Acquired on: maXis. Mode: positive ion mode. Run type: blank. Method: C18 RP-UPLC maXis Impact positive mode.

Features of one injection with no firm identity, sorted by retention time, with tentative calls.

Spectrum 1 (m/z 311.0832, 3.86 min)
strong (>30%): 108.0452 [C6H6NO+] 156.0127 [C6H6NO2S+ from *S(=O)(=O)c1ccc(N)cc1] 156.0781 [C6H10N3O2+ from *Nc1cc(OC)nc(OC)n1]
medium (5-30%): 92.0502 [C6H6N+ from *c1ccc(N)cc1] 154.0626 155.0700 [C8H11O3+] 157.0807 173.0598 218.0249 245.1047 [C12H13N4O2+ loss of H2O2S] 311.0831 [C12H15N4O4S+ precursor]
weak (<5%): 109.0480 110.0609 125.0592 127.0510 141.0543 [C7H9O3+] 157.0161 230.0817
Assignment: Likely Sulfadimethoxine, COc1cc(NS(=O)(=O)c2ccc(N)cc2)nc(OC)n1 (C12H14N4O4S, [M+H]+). Likely class: Benzene and substituted derivatives.
Structure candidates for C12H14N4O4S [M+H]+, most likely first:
Sulfadimethoxine, COc1cc(NS(=O)(=O)c2ccc(N)cc2)nc(OC)n1 (79%)
sulphamoprine, COc1cc(OC)nc(NS(=O)(=O)c2ccc(N)cc2)n1 (9%)
Sulfadoxine, COc1ncnc(NS(=O)(=O)c2ccc(N)cc2)c1OC (5%)
not listed (7%)

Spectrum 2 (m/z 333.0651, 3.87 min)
strong (>30%): 149.0609 [C9H9O2+]
medium (5-30%): 105.0340 [C7H5O+] 150.0653 333.0659 [C12H14N4NaO4S+ precursor]
weak (<5%): 106.0375 156.0800 179.0049 197.0136 215.0234 331.2118
Assignment: Likely Sulfadimethoxine, COc1cc(NS(=O)(=O)c2ccc(N)cc2)nc(OC)n1 (C12H14N4O4S, [M+Na]+). Likely class: Benzene and substituted derivatives. Another ion of the same compound would help confirm this.

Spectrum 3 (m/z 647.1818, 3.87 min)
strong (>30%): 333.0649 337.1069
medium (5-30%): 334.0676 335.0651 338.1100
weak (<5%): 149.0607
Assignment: Ranked ion formulas (unconfirmed): C27H35O18+ (100% of fragment height). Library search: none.

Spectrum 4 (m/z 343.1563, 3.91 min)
strong (>30%): 105.0346 [C7H5O+] 163.0768 [C10H11O2+]
medium (5-30%): 164.0810 273.1696
weak (<5%): 106.0375 149.0609 150.9855 160.9921 197.0137 215.0255 239.0027 267.0581
Assignment: [M+H]+ of C20H22O5; best candidate, uncertain: Di(propylene glycol) dibenzoate, CC(COCC(C)OC(=O)c1ccccc1)OC(=O)c1ccccc1. Likely class: Benzene and substituted derivatives.
Structure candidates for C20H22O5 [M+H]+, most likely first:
Di(propylene glycol) dibenzoate, CC(COCC(C)OC(=O)c1ccccc1)OC(=O)c1ccccc1 (60%)
2-(2-benzoyloxypropoxy)propyl benzoate, CC(COC(=O)c1ccccc1)OCC(C)OC(=O)c1ccccc1 (11%)
3-(3-benzoyloxypropoxy)propyl benzoate, O=C(OCCCOCCCOC(=O)c1ccccc1)c1ccccc1 (10%)
2-(1-benzoyloxypropan-2-yloxy)propyl benzoate, CC(COC(=O)c1ccccc1)OC(C)COC(=O)c1ccccc1 (9%)
not listed (10%)

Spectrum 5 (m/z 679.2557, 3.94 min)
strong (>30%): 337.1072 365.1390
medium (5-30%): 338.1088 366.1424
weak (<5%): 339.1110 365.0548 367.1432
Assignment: Ranked ion formulas (unconfirmed): C33H43O15+ (100% of fragment height); C40H39O10+ (100% of fragment height); C31H44NaO15+ (100% of fragment height). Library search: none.

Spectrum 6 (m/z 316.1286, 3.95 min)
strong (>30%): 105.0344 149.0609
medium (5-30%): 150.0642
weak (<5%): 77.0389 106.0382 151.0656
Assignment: [M+H]+ of C18H18O5; best candidate, uncertain: Diethylene glycol dibenzoate, O=C(OCCOCCOC(=O)c1ccccc1)c1ccccc1. What was isolated is the M+1 isotope of that ion.

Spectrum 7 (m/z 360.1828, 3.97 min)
strong (>30%): 105.0342 [C7H5O+] 163.0770 [C10H11O2+]
medium (5-30%): 149.0565 164.0801 197.0128
weak (<5%): 95.0504 106.0358 165.0842 214.9998
Assignment: [M+NH4]+ of C20H22O5; best candidate, uncertain: Di(propylene glycol) dibenzoate, CC(COCC(C)OC(=O)c1ccccc1)OC(=O)c1ccccc1. Likely class: Benzene and substituted derivatives.
Structure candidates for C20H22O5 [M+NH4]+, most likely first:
Di(propylene glycol) dibenzoate, CC(COCC(C)OC(=O)c1ccccc1)OC(=O)c1ccccc1 (62%)
2-(2-benzoyloxypropoxy)propyl benzoate, CC(COC(=O)c1ccccc1)OCC(C)OC(=O)c1ccccc1 (14%)
2-(1-benzoyloxypropan-2-yloxy)propyl benzoate, CC(COC(=O)c1ccccc1)OC(C)COC(=O)c1ccccc1 (6%)
3-(3-benzoyloxypropoxy)propyl benzoate, O=C(OCCCOCCCOC(=O)c1ccccc1)c1ccccc1 (4%)
not listed (14%)

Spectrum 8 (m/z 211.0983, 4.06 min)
strong (>30%): 105.0345 [C7H5O+ benzoyl] 149.0615 [C9H9O2+ from *CCOC(=O)c1ccccc1]
medium (5-30%): 95.0493 [C6H7O+] 106.0364
weak (<5%): 77.0404 150.0636 199.0462
Assignment: Likely 2-(2-Hydroxyethoxy)ethyl benzoate, O=C(OCCOCCO)c1ccccc1 (C11H14O4, [M+H]+). Likely class: Benzene and substituted derivatives.
Structure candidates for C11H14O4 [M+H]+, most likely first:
2-(2-Hydroxyethoxy)ethyl benzoate, O=C(OCCOCCO)c1ccccc1 (75%)
not listed (25%)

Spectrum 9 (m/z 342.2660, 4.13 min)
strong (>30%): 105.0342 [C7H5O+] 163.0769 [C10H11O2+]
medium (5-30%): 106.0378 123.1184 [C9H15+] 164.0812
weak (<5%): 81.0713 95.0511 121.1030 140.1429 149.0604 197.0157 215.0260
Assignment: Ion formula C19H36NO4+; adduct and structure open. A better scan would help confirm this.

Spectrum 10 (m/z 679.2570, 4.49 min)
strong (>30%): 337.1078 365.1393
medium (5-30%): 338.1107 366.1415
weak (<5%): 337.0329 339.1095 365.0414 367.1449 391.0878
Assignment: Ranked ion formulas (unconfirmed): C33H43O15+ (100% of fragment height); C31H44NaO15+ (100% of fragment height); C28H43N2O17+ (100% of fragment height). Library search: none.

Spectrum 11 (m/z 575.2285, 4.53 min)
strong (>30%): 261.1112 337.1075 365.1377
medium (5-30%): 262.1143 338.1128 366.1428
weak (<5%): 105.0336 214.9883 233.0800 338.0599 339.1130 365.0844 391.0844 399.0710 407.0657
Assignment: C31H36NaO9+; most likely C31H36O9 as [M+Na]+. No structure assigned.

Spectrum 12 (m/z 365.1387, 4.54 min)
strong (>30%): 365.1392 [C20H22NaO5+ precursor]
medium (5-30%): 105.0347 [C7H5O+] 149.0601 [C9H9O2+] 197.0134 215.0240
weak (<5%): 285.0732
Assignment: Tentatively Di(propylene glycol) dibenzoate, CC(COCC(C)OC(=O)c1ccccc1)OC(=O)c1ccccc1 or a related isomer (C20H22O5, [M+Na]+). A better scan would help confirm this.
Structure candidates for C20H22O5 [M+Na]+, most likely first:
Di(propylene glycol) dibenzoate, CC(COCC(C)OC(=O)c1ccccc1)OC(=O)c1ccccc1 (10%)
3-(3-benzoyloxypropoxy)propyl benzoate, O=C(OCCCOCCCOC(=O)c1ccccc1)c1ccccc1 (5%)
2-(2-benzoyloxypropoxy)propyl benzoate, CC(COC(=O)c1ccccc1)OCC(C)OC(=O)c1ccccc1 (4%)
[2-(benzoyloxymethyl)-2-(hydroxymethyl)butyl] benzoate, CCC(CO)(COC(=O)c1ccccc1)COC(=O)c1ccccc1 (3%)
not listed (78%)

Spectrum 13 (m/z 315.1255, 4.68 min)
strong (>30%): 105.0346 [C7H5O+] 149.0614 [C9H9O2+]
medium (5-30%): 150.0642 313.2021
weak (<5%): 95.0504 106.0381 271.1512
Assignment: Likely Diethylene glycol dibenzoate, O=C(OCCOCCOC(=O)c1ccccc1)c1ccccc1 or a close isomer (C18H18O5, [M+H]+).
Structure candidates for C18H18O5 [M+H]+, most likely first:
Diethylene glycol dibenzoate, O=C(OCCOCCOC(=O)c1ccccc1)c1ccccc1 (48%)
not listed (52%)

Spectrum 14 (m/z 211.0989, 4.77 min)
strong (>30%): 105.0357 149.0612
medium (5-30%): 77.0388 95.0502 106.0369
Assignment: Ion formula C11H15O4+; adduct and structure open. A better scan would help confirm this. Much of the strong signal is not assigned to this ion.

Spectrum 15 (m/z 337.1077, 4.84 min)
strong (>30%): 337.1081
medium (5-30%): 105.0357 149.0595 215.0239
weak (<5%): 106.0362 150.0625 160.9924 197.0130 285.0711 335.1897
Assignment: Tentative composition C18H18NaO5+. A better scan would help confirm this.

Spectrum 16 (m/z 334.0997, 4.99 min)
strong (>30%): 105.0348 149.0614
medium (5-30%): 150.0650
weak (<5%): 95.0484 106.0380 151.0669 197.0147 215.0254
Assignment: No confident formula. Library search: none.

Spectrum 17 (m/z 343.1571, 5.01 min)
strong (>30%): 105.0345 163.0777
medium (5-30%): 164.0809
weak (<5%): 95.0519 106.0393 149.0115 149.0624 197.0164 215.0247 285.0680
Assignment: Ion formula C20H23O5+; adduct and structure open. A better scan would help confirm this. Much of the strong signal is not assigned to this ion.

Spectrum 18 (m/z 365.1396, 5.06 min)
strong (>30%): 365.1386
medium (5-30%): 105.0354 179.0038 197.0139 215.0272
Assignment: Tentative composition C20H22NaO5+. A better scan would help confirm this.

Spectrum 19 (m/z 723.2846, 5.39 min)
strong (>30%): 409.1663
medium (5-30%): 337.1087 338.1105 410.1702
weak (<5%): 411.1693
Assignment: Ranked ion formulas (unconfirmed): C35H47O16+ (100% of fragment height); C42H43O11+ (100% of fragment height). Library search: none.

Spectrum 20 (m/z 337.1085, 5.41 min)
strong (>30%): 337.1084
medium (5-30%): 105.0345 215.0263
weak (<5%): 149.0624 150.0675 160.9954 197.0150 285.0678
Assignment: Tentative composition C18H18NaO5+. A better scan would help confirm this.

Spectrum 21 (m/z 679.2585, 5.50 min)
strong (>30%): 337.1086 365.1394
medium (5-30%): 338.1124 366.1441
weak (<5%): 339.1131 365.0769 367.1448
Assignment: Ranked ion formulas (unconfirmed): C31H44NaO15+ (100% of fragment height). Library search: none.

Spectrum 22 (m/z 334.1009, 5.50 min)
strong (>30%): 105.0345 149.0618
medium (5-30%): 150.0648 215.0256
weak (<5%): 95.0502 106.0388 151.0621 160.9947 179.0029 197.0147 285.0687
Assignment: No confident formula. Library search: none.

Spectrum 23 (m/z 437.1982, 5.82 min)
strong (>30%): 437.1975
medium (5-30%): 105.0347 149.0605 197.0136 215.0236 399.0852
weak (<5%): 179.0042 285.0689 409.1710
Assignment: Tentative composition C24H30NaO6+. A better scan would help confirm this.

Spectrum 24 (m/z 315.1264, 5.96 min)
strong (>30%): 105.0349 [C7H5O+] 149.0617 [C9H9O2+]
medium (5-30%): 150.0649
weak (<5%): 77.0384 95.0496 106.0381 151.0665
Assignment: Likely Diethylene glycol dibenzoate, O=C(OCCOCCOC(=O)c1ccccc1)c1ccccc1 or a close isomer (C18H18O5, [M+H]+).
Structure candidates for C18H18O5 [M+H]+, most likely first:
Diethylene glycol dibenzoate, O=C(OCCOCCOC(=O)c1ccccc1)c1ccccc1 (45%)
not listed (55%)

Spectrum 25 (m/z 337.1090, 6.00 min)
strong (>30%): 337.1090 [C18H18NaO5+ precursor]
medium (5-30%): 105.0354 [C7H5O+ benzoyl] 106.0378 149.0609 [C9H9O2+ from *CCOC(=O)c1ccccc1] 150.0656 179.0039 197.0139 215.0260
weak (<5%): 95.0498 [C6H7O+] 160.9939 180.0078 198.0184 216.0282 219.0140 233.0350 249.0465 267.0574 285.0657
Assignment: Likely Diethylene glycol dibenzoate, O=C(OCCOCCOC(=O)c1ccccc1)c1ccccc1 (C18H18O5, [M+Na]+). Likely class: Benzene and substituted derivatives.
Structure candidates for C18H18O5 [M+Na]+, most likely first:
Diethylene glycol dibenzoate, O=C(OCCOCCOC(=O)c1ccccc1)c1ccccc1 (88%)
not listed (12%)
